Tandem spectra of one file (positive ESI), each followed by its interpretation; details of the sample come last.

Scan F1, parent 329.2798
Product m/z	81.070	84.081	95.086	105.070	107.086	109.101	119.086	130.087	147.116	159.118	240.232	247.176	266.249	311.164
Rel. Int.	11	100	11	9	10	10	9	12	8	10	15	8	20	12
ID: Fragments with one fitting formula: 130.087 C6H12NO2+, 119.086 C9H11+, 109.101 C8H13+, 107.086 C8H11+, 105.070 C8H9+, 95.086 C7H11+, 84.081 C5H10N+, 81.070 C6H9+. Commonly read as 84.081 (lysine or pipecolate immonium), though other structures fit. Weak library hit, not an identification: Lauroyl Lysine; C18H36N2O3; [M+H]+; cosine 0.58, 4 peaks. tR 8.5 min.

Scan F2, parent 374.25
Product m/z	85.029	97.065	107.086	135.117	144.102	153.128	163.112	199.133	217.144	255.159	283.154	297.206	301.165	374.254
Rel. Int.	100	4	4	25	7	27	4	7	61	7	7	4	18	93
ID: Fragments with one fitting formula: 153.128 C10H17O+, 144.102 C7H14NO2+, 135.117 C10H15+, 85.029 C4H5O2+. tR 6.9 min.

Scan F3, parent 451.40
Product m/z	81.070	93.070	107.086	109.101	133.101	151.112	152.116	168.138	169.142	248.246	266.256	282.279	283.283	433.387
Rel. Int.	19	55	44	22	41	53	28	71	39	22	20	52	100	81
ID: Best ion formula, uncertain: C28H52NO3+. What was isolated is the M+1 isotope of that ion. tR 11.3 min.

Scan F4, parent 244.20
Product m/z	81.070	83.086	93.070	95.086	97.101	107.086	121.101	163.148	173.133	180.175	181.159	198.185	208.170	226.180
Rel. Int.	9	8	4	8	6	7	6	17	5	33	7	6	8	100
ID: Fragments with one fitting formula: 97.101 C7H13+, 95.086 C7H11+. tR 7.4 min.

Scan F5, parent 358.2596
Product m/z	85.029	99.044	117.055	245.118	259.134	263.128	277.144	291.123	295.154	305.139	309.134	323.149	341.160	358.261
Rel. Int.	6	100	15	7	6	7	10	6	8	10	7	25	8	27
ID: Fragments with one fitting formula: 117.055 C5H9O3+, 99.044 C5H7O2+, 85.029 C4H5O2+. tR 6.0 min.

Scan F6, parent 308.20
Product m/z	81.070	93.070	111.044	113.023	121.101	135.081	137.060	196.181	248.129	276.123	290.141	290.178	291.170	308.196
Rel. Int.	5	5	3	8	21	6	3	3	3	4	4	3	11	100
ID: Fragments with one fitting formula: 135.081 C9H11O+, 121.101 C9H13+, 93.070 C7H9+, 81.070 C6H9+. tR 5.4 min.

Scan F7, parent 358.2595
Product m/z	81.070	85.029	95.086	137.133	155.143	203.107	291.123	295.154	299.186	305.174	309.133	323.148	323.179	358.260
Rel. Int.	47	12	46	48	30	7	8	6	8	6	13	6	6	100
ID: Fragments with one fitting formula: 155.143 C10H19O+, 137.133 C10H17+, 95.086 C7H11+, 85.029 C4H5O2+, 81.070 C6H9+. tR 7.3 min.

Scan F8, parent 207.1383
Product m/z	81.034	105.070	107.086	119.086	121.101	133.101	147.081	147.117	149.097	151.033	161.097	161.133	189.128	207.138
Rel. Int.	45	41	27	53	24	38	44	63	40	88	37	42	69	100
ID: Fragments with one fitting formula: 161.133 C12H17+, 149.097 C10H13O+, 147.117 C11H15+, 133.101 C10H13+, 121.101 C9H13+, 119.086 C9H11+, 107.086 C8H11+, 105.070 C8H9+, 81.034 C5H5O+. tR 6.8 min.

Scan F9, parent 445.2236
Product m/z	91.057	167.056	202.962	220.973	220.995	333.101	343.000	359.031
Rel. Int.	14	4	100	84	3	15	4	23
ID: No confident match or formula. tR 11.5 min.

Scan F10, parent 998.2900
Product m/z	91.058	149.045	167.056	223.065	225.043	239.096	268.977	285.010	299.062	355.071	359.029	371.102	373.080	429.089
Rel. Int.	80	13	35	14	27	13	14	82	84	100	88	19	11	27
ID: Likely siloxane background ion. tR 12.8 min.

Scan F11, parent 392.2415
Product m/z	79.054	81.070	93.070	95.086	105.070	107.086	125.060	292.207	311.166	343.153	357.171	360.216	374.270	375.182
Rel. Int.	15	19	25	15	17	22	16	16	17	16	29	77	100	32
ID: Fragments with one fitting formula: 125.060 C7H9O2+, 107.086 C8H11+, 105.070 C8H9+, 95.086 C7H11+, 93.070 C7H9+, 81.070 C6H9+, 79.054 C6H7+. tR 7.7 min.

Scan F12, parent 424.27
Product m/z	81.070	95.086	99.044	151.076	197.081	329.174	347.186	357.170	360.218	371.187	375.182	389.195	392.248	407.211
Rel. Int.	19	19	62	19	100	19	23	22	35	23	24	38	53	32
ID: Fragments with one fitting formula: 151.076 C9H11O2+, 99.044 C5H7O2+, 95.086 C7H11+, 81.070 C6H9+. tR 8.4 min.

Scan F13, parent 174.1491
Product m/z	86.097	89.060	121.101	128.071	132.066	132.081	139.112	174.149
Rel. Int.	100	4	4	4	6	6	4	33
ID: Fragments with one fitting formula: 86.097 C5H12N+. Commonly read as 86.097 (leucine or isoleucine immonium), though other structures fit. tR 6.9 min.

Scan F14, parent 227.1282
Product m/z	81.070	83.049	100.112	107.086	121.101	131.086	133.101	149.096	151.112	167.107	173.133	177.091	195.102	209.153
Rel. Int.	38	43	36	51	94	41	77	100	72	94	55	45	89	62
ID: Fragments with one fitting formula: 173.133 C13H17+, 167.107 C10H15O2+, 151.112 C10H15O+, 149.096 C10H13O+, 133.101 C10H13+, 121.101 C9H13+, 107.086 C8H11+, 83.049 C5H7O+, 81.070 C6H9+. tR 8.1 min.

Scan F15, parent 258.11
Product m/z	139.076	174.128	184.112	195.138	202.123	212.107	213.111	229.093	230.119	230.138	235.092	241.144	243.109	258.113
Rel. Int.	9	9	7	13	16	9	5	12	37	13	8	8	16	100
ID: Fragments with one fitting formula: 174.128 C12H16N+. tR 7.3 min.

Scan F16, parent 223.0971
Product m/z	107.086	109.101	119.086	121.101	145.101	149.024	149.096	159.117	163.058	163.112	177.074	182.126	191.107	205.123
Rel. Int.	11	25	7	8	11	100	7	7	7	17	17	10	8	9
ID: Fragments with one fitting formula: 163.112 C11H15O+, 149.096 C10H13O+, 145.101 C11H13+, 121.101 C9H13+, 119.086 C9H11+, 109.101 C8H13+, 107.086 C8H11+. tR 7.9 min.

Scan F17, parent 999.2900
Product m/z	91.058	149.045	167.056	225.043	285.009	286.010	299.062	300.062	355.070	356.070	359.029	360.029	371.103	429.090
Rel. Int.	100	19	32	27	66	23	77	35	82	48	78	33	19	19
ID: Likely siloxane background ion. tR 12.9 min.

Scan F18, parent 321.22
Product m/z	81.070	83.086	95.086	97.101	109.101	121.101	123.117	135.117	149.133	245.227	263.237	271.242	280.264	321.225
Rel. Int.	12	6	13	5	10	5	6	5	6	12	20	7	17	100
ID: Fragments with one fitting formula: 149.133 C11H17+, 135.117 C10H15+, 123.117 C9H15+, 121.101 C9H13+, 109.101 C8H13+, 97.101 C7H13+, 95.086 C7H11+, 83.086 C6H11+, 81.070 C6H9+. tR 10.9 min.

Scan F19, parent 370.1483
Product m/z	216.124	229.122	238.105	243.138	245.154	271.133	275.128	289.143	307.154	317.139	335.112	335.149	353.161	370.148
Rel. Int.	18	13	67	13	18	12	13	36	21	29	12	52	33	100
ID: Reads as calcium adduct ion (CaC12H27N4O5Na+). tR 5.6 min.

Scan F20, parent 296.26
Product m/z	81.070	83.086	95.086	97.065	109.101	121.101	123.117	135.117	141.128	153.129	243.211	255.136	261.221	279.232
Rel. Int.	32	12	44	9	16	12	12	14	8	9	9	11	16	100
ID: Fragments with one fitting formula: 141.128 C9H17O+, 135.117 C10H15+, 123.117 C9H15+, 121.101 C9H13+, 109.101 C8H13+, 97.065 C6H9O+, 95.086 C7H11+, 83.086 C6H11+, 81.070 C6H9+. tR 11.2 min.

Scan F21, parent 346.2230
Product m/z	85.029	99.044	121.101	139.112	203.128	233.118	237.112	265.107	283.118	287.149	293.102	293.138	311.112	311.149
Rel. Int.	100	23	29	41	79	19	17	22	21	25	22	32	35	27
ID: Fragments with one fitting formula: 139.112 C9H15O+, 121.101 C9H13+, 99.044 C5H7O2+, 85.029 C4H5O2+. tR 5.0 min.

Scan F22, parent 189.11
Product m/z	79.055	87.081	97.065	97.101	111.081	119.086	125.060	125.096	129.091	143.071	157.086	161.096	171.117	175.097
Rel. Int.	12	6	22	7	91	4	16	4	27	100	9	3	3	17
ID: Fragments with one fitting formula: 143.071 C7H11O3+. tR 7.1 min.

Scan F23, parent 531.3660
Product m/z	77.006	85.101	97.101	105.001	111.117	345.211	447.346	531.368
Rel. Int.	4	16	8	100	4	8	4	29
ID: Fragments with one fitting formula: 97.101 C7H13+, 85.101 C6H13+. tR 11.2 min.

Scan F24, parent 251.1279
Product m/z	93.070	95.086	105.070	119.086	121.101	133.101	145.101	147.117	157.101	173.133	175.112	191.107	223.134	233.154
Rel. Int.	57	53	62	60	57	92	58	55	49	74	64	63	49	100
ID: Fragments with one fitting formula: 173.133 C13H17+, 157.101 C12H13+, 147.117 C11H15+, 145.101 C11H13+, 133.101 C10H13+, 121.101 C9H13+, 119.086 C9H11+, 105.070 C8H9+, 95.086 C7H11+, 93.070 C7H9+. tR 8.7 min.

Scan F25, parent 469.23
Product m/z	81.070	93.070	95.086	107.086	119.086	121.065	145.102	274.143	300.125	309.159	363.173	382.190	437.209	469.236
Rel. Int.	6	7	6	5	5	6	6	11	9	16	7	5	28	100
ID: Fragments with one fitting formula: 121.065 C8H9O+, 119.086 C9H11+, 107.086 C8H11+, 95.086 C7H11+, 93.070 C7H9+, 81.070 C6H9+. tR 7.4 min.

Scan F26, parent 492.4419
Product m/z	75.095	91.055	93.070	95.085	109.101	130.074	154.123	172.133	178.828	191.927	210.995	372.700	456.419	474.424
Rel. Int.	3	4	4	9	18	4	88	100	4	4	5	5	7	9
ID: Fragments with one fitting formula: 172.133 C9H18NO2+, 154.123 C9H16NO+, 109.101 C8H13+, 95.085 C7H11+. tR 12.6 min.

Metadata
Source given for the study: environmental samples
Instrument: Q Exactive
Extract: solid-phase extraction (PPL)
Material: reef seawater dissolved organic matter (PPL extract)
Setting: coral reef, Moorea
Study: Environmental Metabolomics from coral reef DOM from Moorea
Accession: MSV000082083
